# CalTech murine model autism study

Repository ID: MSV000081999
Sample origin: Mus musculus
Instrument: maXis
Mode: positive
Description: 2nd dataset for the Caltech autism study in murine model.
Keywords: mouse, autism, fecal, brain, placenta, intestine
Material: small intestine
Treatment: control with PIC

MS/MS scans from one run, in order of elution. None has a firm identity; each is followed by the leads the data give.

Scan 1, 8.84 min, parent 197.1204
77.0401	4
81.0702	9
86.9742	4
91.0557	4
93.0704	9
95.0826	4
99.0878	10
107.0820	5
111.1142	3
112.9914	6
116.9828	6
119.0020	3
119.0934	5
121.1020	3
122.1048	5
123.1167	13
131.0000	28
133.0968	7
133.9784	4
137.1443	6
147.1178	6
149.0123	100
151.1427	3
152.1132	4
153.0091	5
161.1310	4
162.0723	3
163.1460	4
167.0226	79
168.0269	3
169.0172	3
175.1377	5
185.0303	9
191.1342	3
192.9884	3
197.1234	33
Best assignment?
Not annotated.

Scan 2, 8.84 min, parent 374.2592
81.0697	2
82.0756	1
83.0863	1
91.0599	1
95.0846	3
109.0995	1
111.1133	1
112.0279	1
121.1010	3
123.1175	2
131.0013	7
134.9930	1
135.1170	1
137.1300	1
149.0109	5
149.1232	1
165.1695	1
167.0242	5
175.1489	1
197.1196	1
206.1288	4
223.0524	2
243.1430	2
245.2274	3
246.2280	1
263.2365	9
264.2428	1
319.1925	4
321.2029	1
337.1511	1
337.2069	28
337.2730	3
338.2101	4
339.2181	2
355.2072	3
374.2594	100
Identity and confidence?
Low-mass fragments fit 123.1175 C9H15+, 121.1010 C9H13+, 81.0697 C6H9+.

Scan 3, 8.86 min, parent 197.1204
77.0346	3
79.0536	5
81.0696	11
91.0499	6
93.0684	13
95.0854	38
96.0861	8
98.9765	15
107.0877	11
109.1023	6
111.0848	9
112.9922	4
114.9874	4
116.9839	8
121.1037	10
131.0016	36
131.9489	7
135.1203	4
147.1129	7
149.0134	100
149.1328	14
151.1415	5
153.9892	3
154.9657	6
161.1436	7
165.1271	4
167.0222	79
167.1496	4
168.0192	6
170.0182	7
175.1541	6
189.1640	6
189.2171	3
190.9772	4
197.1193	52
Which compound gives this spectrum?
No confident match or formula.

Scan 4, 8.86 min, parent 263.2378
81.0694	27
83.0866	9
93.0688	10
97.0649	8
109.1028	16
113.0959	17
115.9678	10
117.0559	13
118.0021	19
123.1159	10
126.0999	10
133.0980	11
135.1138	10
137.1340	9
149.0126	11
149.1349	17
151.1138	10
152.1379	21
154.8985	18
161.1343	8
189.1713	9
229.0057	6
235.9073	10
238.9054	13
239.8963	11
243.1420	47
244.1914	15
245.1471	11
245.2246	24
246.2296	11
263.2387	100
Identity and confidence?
Low-mass fragments fit 123.1159 C9H15+, 97.0649 C6H9O+, 81.0694 C6H9+.

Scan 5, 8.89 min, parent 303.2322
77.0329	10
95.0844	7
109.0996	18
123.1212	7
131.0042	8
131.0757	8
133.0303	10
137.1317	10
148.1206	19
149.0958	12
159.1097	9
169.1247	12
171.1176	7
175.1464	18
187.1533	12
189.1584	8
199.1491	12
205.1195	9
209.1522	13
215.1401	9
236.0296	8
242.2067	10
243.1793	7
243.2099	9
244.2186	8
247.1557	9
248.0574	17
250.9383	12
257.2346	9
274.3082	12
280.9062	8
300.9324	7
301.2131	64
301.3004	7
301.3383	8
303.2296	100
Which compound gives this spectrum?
Losses from the precursor: C2H4O2 to 243.2099. Low-mass fragments fit 171.1176 C13H15+, 137.1317 C10H17+.

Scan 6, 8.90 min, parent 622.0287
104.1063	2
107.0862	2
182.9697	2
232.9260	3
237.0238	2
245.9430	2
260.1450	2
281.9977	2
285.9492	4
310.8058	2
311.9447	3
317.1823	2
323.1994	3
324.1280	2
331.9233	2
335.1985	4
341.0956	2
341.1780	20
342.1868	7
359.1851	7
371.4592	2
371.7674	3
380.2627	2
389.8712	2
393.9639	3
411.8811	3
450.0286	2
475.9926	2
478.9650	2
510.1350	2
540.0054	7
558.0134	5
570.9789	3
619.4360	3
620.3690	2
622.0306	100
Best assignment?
Losses from the precursor: CH2O2 + H2O to 558.0134. Low-mass fragments fit 107.0862 C8H11+, 104.1063 C5H14NO+.

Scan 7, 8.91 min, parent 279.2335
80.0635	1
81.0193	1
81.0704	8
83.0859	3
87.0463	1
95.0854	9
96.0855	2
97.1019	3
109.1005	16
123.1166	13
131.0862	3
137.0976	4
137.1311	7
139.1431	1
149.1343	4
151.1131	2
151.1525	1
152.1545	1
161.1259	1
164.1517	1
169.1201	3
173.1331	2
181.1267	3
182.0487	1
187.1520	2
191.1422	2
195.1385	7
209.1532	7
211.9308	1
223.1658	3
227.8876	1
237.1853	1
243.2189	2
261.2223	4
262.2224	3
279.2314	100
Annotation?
Likely formula C18H30O2 ([M+H]+, ion C18H31O2+). (p = 0.72).
Assigned peaks: 279.2314 = C18H31O2+ (precursor); 261.2223 = C18H29O+ (H2O lost); 237.1853 = C15H25O2+ (C3H6 lost); 209.1532 = C13H21O2+ (C5H10 lost); 195.1385 = C12H19O2+ (C6H12 lost); 191.1422 = C13H19O+ (C5H12O lost); 131.0862 = C10H11+ (C8H20O2 lost); 123.1166 = C9H15+ (C9H16O2 lost); 109.1005 = C8H13+ (C10H18O2 lost); 97.1019 = C7H13+ (C11H18O2 lost); 95.0854 = C7H11+ (C11H20O2 lost); 83.0859 = C6H11+ (C12H20O2 lost); 81.0704 = C6H9+ (C12H22O2 lost)

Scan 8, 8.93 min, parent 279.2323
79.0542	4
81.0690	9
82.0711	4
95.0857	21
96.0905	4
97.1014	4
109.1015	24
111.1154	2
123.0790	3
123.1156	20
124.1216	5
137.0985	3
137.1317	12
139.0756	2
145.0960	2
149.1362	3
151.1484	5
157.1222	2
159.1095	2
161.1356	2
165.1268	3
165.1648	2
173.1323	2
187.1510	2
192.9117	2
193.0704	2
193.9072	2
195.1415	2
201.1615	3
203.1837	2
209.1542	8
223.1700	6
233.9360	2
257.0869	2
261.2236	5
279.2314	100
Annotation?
Likely formula C18H30O2 ([M+H]+, ion C18H31O2+). Likely class: Fatty Acyls. (p = 0.73).
Assigned peaks: 279.2314 = C18H31O2+ (precursor); 223.1700 = C14H23O2+ (C4H8 lost); 209.1542 = C13H21O2+ (C5H10 lost); 165.1648 = C12H21+ (C6H10O2 lost); 165.1268 = C11H17O+ (C7H14O lost); 157.1222 = C9H17O2+ (C9H14 lost); 151.1484 = C11H19+ (C7H12O2 lost); 139.0756 = C8H11O2+ (C10H20 lost); 137.1317 = C10H17+ (C8H14O2 lost); 109.1015 = C8H13+ (C10H18O2 lost); 97.1014 = C7H13+ (C11H18O2 lost); 95.0857 = C7H11+ (C11H20O2 lost); 81.0690 = C6H9+ (C12H22O2 lost); 79.0542 = C6H7+

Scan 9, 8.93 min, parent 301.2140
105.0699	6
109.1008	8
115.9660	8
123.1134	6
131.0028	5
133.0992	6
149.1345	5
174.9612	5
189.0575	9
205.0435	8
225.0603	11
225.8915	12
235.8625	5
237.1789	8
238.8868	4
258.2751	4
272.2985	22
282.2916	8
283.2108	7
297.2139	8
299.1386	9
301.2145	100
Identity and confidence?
Composition C18H30NaO2+; not identified further. Another ion of the same compound would help confirm this.

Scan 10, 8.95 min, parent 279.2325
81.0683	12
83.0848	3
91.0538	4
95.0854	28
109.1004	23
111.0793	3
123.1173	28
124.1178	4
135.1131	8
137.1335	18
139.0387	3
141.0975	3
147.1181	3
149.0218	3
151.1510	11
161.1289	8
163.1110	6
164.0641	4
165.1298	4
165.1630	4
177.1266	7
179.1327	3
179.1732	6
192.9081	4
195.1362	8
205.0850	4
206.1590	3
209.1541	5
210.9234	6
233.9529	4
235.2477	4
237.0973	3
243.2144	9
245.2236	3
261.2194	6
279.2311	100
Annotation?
Composition C18H31O2+; not identified further.

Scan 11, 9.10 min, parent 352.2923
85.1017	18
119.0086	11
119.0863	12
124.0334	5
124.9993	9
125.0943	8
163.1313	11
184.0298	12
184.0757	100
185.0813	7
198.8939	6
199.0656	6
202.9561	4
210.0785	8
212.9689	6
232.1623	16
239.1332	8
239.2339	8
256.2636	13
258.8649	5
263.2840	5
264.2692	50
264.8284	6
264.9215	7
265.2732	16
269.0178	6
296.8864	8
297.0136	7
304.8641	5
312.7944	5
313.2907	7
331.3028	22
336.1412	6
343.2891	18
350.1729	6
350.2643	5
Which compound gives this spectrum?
Low-mass fragments fit 119.0863 C9H11+, 85.1017 C6H13+.

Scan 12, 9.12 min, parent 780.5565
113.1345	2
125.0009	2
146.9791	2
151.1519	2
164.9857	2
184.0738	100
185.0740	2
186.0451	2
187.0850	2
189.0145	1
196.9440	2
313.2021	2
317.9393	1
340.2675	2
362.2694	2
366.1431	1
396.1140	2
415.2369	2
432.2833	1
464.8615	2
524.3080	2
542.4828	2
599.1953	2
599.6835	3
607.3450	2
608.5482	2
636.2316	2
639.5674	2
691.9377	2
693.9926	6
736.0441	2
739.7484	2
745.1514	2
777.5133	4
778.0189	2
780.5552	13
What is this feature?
Probably PC 36:5, C44H78NO8P, as [M+H]+. (p = 0.85).
Assigned peaks: 780.5552 = C44H79NO8P+ (precursor); 184.0738 = C5H15NO4P+

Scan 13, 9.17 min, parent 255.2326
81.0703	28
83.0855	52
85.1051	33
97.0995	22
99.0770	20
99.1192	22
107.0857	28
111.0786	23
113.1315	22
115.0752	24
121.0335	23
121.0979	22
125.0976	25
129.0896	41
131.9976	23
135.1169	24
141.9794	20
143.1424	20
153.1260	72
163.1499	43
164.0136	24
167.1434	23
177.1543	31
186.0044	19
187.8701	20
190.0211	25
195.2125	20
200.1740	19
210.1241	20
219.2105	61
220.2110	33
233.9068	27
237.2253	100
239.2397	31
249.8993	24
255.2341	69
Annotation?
Composition C16H31O2+; not identified further.

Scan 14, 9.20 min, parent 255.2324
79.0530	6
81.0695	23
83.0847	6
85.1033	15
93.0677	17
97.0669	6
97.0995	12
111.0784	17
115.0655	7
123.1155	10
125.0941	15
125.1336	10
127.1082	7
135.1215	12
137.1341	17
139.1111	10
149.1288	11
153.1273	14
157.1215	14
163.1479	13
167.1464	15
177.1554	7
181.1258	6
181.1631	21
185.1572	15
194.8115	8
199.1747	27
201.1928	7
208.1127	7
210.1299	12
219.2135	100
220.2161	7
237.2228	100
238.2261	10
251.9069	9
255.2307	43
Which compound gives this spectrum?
Composition C16H31O2+; not identified further.

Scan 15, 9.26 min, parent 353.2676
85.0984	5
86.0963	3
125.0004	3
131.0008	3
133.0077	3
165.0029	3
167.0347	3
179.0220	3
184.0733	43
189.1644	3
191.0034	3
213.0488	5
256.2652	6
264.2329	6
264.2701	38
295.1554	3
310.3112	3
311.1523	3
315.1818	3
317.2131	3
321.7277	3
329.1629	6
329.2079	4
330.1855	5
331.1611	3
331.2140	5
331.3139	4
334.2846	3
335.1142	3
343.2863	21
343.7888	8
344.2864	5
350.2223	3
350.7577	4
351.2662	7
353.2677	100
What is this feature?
Low-mass fragments fit 86.0963 C5H12N+.

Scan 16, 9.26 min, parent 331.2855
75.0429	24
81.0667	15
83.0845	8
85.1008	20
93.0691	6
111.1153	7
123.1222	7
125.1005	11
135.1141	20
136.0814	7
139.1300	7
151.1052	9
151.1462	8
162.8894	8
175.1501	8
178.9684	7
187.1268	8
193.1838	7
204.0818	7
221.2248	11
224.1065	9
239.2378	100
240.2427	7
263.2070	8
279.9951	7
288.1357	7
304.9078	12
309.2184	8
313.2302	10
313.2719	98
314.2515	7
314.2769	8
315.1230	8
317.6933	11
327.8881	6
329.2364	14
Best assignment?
A weak lead: MG 16:0, C19H38O4, [M+H]+.
